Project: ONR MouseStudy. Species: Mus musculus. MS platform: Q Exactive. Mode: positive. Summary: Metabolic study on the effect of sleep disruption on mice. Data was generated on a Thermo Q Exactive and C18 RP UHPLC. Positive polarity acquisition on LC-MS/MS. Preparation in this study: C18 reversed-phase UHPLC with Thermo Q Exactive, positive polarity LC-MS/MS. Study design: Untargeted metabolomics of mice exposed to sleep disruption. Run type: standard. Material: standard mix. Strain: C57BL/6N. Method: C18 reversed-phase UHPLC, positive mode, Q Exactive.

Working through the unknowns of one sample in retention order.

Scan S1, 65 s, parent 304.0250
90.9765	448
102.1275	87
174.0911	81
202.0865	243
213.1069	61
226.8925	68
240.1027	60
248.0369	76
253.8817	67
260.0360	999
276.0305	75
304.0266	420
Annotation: Neutral losses: CO2 to 260.0360. Fragments with one fitting formula: 102.1275 C6H16N+.

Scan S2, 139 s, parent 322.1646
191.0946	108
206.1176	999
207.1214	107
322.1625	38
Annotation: Ion formula probably C17H24NO5+.
Peaks: m/z 191.0946 C11H13NO2+•; m/z 206.1176 C12H16NO2+; m/z 322.1625 precursor

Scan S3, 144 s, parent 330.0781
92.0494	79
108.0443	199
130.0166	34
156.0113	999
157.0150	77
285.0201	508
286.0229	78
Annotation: Neutral losses: C2H7N to 285.0201. Fragments with one fitting formula: 92.0494 C6H6N+. Candidate ion formulas, none certain: C17H16NO4S+, score 0.21.

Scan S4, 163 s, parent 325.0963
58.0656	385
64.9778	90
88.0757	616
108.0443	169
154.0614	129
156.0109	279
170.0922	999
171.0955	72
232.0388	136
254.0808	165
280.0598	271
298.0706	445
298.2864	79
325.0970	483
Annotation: Ion C13H17N4O4S+, likely [M+H]+ of C13H16N4O4S; structure open. Class: Benzene and substituted derivatives.
Peaks: m/z 58.0656 C3H8N+; m/z 88.0757 C4H10NO+; m/z 108.0443 C6H6NO+; m/z 154.0614 C6H8N3O2+; m/z 156.0109 C6H6NO2S+; m/z 170.0922 C7H12N3O2+; m/z 232.0388 C7H10N3O4S+; m/z 254.0808 C13H10N4O2+•; m/z 325.0970 precursor

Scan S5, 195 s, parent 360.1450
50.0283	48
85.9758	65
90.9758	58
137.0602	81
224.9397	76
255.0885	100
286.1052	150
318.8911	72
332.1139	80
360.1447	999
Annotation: Ion formula probably C19H22NO6+. Another ion of the same compound would help confirm this.

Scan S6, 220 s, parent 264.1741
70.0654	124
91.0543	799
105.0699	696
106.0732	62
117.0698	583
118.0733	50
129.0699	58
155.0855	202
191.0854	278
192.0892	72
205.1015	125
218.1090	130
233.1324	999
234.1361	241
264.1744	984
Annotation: [M+H]+ of C19H21N, probably Nortriptyline, CNCCC=C1c2ccccc2CCc2ccccc21. Class: Dibenzocycloheptenes.
Possible structures for C19H21N [M+H]+ (probability): Nortriptyline, CNCCC=C1c2ccccc2CCc2ccccc21: 0.74; something else: 0.26
Peaks: m/z 70.0654 C4H8N+; m/z 91.0543 C7H7+ benzyl/tropylium; m/z 105.0699 C8H9+; m/z 117.0698 C9H9+; m/z 129.0699 C10H9+; m/z 155.0855 C12H11+; m/z 191.0854 C15H11+; m/z 205.1015 C16H13+; m/z 218.1090 C17H14+•; m/z 233.1324 C18H17+; m/z 264.1744 precursor

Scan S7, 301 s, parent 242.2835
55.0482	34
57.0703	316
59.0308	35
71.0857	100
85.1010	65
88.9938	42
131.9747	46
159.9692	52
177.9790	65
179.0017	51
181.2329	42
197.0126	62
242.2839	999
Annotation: Ion formula C16H36N+; adduct and structure open. Class: Organonitrogen compounds. This scan alone may not settle the call.
Peaks: m/z 57.0703 C4H9+; m/z 71.0857 C5H11+; m/z 85.1010 C6H13+; m/z 242.2839 precursor
